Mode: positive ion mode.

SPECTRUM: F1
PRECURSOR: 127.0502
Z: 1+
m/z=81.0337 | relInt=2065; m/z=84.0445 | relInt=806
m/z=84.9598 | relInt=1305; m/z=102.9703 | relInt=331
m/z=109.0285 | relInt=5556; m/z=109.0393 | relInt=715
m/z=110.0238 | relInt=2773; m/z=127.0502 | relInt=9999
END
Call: Composition C5H7N2O2+; not identified further. This scan alone may not settle the call. Retention 29 s.

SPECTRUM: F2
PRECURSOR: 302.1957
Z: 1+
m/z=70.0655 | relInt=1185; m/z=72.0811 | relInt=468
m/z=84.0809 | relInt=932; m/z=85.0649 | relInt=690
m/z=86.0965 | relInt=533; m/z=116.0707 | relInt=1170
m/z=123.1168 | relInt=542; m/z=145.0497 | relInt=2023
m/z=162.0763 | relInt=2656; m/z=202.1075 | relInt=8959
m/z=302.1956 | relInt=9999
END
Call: [M+H]+ of C15H27NO5, probably CC1(C)CC(O)CC(C)(C)N1CCOC(=O)CCC(=O)O. Retention 29 s.
Chance of each structure for C15H27NO5 [M+H]+: CC1(C)CC(O)CC(C)(C)N1CCOC(=O)CCC(=O)O, p=71%; not listed, p=29%
Peak formulas, by exact mass: 302.1956: precursor; 202.1075: C9H16NO4+; 162.0763: C6H12NO4+; 145.0497: C6H9O4+ from *CCOC(=O)CCC(=O)O; 123.1168: C9H15+; 116.0707: C5H10NO2+; 86.0965: C5H12N+; 85.0649: C5H9O+; 84.0809: C5H10N+ tetrahydropyridinium (piperidine type); 72.0811: C4H10N+; 70.0655: C4H8N+

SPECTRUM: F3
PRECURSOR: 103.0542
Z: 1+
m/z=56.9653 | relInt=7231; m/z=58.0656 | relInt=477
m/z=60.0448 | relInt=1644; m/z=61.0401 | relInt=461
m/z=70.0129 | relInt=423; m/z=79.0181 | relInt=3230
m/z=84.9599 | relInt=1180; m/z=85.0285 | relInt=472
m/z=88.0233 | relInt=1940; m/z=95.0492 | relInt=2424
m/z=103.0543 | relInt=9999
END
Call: Ion formula probably C8H7+. May be an in-source fragment. Some main peaks are unassigned, so the spectrum may be mixed. Retention 32 s.

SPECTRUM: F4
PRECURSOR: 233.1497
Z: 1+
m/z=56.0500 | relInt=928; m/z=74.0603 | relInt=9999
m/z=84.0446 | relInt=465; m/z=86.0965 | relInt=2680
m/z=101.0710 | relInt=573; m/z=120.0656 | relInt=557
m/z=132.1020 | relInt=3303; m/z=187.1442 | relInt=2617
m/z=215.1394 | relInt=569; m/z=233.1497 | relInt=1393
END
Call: Ion C10H21N2O4+, likely [M+H]+ of C10H20N2O4; structure open. Class: Carboxylic acids and derivatives. Retention 33 s.
Chance of each structure for C10H20N2O4 [M+H]+: Threonylleucine, CC(C)CC(NC(=O)C(N)C(C)O)C(=O)O, p=30%; Thr-Ile, CCC(C)C(NC(=O)C(N)C(C)O)C(=O)O, p=10%; not listed, p=60%
Peak formulas, by exact mass: 233.1497: precursor; 215.1394: C10H19N2O3+ loss of H2O; 187.1442: C9H19N2O2+ loss of CH2O2; 132.1020: C6H14NO2+; 120.0656: C4H10NO3+; 101.0710: C4H9N2O+; 86.0965: C5H12N+; 84.0446: C4H6NO+; 74.0603: C3H8NO+; 56.0500: C3H6N+

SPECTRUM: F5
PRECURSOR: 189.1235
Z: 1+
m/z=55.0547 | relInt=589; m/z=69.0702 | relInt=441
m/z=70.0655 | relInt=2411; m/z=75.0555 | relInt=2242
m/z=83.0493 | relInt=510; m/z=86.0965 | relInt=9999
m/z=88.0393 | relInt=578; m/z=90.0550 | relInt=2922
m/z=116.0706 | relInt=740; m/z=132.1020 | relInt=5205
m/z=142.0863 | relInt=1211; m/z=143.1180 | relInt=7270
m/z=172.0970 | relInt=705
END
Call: Likely Gly-Leu, CC(C)CC(NC(=O)CN)C(=O)O or a close isomer (C8H16N2O3, [M+H]+). Class: Carboxylic acids and derivatives. Retention 34 s.
Chance of each structure for C8H16N2O3 [M+H]+: Gly-Leu, CC(C)CC(NC(=O)CN)C(=O)O, p=77%; Gly-Ile, CCC(C)C(NC(=O)CN)C(=O)O, p=4%; not listed, p=19%
Peak formulas, by exact mass: 172.0970: C8H14NO3+ loss of NH3; 143.1180: C7H15N2O+ loss of CH2O2; 142.0863: C7H12NO2+ loss of CH5NO; 132.1020: C6H14NO2+ loss of C2H3NO; 116.0706: C5H10NO2+ loss of C3H7NO; 90.0550: C3H8NO2+ loss of C5H9NO; 88.0393: C3H6NO2+; 86.0965: C5H12N+; 83.0493: C5H7O+; 75.0555: C2H7N2O+; 70.0655: C4H8N+; 69.0702: C5H9+; 55.0547: C4H7+

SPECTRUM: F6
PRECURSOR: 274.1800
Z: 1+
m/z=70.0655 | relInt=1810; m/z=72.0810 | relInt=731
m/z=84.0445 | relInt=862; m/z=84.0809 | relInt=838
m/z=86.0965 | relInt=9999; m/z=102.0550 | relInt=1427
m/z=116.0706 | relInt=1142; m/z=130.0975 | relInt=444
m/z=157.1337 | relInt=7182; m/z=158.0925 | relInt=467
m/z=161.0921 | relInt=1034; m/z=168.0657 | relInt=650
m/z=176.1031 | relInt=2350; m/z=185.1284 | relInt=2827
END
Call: Ion formula probably C17H24NO2+. This scan alone may not settle the call. Retention 34 s.
Peak formulas, by exact mass: 116.0706: C5H10NO2+; 102.0550: C4H8NO2+; 86.0965: C5H12N+; 84.0809: C5H10N+; 84.0445: C4H6NO+; 72.0810: C4H10N+; 70.0655: C4H8N+

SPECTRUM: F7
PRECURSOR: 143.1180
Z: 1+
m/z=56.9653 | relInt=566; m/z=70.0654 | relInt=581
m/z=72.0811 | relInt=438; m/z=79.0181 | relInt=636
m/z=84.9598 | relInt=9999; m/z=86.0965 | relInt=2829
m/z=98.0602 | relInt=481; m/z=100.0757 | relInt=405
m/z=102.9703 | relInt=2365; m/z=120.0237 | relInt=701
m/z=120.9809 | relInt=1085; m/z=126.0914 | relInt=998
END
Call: Ion formula probably C7H15N2O+. This scan alone may not settle the call. Some main peaks are unassigned, so the spectrum may be mixed. Retention 38 s.

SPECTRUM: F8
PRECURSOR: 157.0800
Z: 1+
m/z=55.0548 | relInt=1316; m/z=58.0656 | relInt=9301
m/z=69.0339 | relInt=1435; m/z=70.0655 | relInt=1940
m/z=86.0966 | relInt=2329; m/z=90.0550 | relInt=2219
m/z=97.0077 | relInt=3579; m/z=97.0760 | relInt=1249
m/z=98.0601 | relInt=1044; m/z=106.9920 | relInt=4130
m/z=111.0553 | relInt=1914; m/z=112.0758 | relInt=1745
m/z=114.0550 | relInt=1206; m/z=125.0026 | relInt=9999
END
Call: Ion formula probably C6H10N3O2+. What was isolated is the M+1 isotope of that ion. Retention 40 s.

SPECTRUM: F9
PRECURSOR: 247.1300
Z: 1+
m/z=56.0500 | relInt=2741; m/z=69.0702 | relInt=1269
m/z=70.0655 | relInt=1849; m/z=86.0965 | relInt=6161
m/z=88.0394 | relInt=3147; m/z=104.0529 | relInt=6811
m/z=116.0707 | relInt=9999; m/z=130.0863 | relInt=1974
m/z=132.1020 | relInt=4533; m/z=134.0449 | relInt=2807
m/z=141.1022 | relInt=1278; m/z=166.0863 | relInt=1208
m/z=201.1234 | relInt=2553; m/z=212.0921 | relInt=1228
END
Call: [M+H]+ of C10H18N2O5; a weak lead is Asp-Ile, CCC(C)C(NC(=O)C(N)CC(=O)O)C(=O)O or something close to it. Class: Carboxylic acids and derivatives. Retention 40 s.
Chance of each structure for C10H18N2O5 [M+H]+: Asp-Ile, CCC(C)C(NC(=O)C(N)CC(=O)O)C(=O)O, p=61%; aspartylleucine, CC(C)CC(NC(=O)C(N)CC(=O)O)C(=O)O, p=11%; not listed, p=28%
Peak formulas, by exact mass: 212.0921: C10H14NO4+ loss of H2O + NH3; 201.1234: C9H17N2O3+ loss of CH2O2; 166.0863: C9H12NO2+ loss of CH7NO3; 141.1022: C7H13N2O+; 134.0449: C4H8NO4+; 132.1020: C6H14NO2+; 130.0863: C6H12NO2+; 116.0707: C5H10NO2+; 88.0394: C3H6NO2+; 86.0965: C5H12N+; 70.0655: C4H8N+; 69.0702: C5H9+; 56.0500: C3H6N+

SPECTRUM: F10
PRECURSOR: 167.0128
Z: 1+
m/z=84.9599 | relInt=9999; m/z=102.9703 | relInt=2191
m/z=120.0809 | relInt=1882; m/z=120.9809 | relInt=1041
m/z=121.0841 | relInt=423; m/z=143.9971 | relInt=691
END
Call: Likely calcium adduct ion: CaC5H7N2O2+. Retention 41 s.

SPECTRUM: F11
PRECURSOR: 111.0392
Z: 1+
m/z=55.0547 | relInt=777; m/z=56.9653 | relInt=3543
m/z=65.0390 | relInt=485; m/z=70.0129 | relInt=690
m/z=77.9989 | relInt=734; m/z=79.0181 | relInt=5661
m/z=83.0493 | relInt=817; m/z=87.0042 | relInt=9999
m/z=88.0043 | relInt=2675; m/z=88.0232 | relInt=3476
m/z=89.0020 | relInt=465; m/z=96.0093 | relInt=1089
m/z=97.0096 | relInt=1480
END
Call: Unknown. Retention 41 s.

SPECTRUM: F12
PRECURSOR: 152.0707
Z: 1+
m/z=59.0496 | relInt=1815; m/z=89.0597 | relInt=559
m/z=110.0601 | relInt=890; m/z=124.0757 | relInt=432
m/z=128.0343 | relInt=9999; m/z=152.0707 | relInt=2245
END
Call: Composition C8H10NO2+; not identified further. Some main peaks are unassigned, so the spectrum may be mixed. Retention 41 s.

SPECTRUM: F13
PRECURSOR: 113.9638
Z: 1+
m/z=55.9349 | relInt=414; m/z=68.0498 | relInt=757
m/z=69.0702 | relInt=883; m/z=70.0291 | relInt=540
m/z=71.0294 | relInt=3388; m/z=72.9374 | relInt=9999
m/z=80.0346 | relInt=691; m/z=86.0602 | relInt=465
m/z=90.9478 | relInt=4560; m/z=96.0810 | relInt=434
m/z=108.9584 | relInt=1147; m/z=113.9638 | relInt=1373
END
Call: Likely iron adduct ion: FeC2H4NO+. Retention 43 s.

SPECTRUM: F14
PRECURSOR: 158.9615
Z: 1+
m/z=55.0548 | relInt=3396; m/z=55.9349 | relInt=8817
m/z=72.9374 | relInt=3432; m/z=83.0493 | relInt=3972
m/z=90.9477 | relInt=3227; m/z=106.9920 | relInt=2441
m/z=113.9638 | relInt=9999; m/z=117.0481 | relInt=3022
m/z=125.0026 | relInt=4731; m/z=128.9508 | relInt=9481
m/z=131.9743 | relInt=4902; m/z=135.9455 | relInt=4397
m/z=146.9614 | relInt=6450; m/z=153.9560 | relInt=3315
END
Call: Reads as inorganic or metal-containing ion. Retention 45 s.

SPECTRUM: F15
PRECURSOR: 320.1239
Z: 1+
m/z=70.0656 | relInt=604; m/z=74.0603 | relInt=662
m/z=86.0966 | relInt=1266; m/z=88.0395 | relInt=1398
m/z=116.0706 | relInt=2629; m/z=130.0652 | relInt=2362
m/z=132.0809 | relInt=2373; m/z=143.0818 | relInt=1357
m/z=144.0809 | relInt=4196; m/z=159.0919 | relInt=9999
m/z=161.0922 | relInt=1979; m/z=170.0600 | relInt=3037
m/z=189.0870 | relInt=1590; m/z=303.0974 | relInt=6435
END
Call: Likely Tryptophyl-Aspartate, NC(Cc1c[nH]c2ccccc12)C(=O)NC(CC(=O)O)C(=O)O or a close isomer (C15H17N3O5, [M+H]+). Class: Carboxylic acids and derivatives. Retention 46 s.
Chance of each structure for C15H17N3O5 [M+H]+: Tryptophyl-Aspartate, NC(Cc1c[nH]c2ccccc12)C(=O)NC(CC(=O)O)C(=O)O, p=71%; not listed, p=29%
Peak formulas, by exact mass: 303.0974: C15H15N2O5+ loss of NH3; 189.0870: C7H13N2O4+; 170.0600: C11H8NO+; 161.0922: C6H13N2O3+; 159.0919: C10H11N2+; 144.0809: C10H10N+; 143.0818: C6H11N2O2+; 132.0809: C9H10N+; 130.0652: C9H8N+; 116.0706: C5H10NO2+; 88.0395: C3H6NO2+; 86.0966: C5H12N+; 74.0603: C3H8NO+; 70.0656: C4H8N+

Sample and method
Source given for the study: environmental samples
Instrument: Q Exactive
Study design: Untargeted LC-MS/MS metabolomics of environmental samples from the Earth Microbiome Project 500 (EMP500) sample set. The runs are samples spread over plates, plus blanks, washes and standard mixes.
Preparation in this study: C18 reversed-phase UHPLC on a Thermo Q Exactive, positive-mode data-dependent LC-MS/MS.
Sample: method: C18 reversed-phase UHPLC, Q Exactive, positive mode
Dataset: EMP 500 Metabolomics
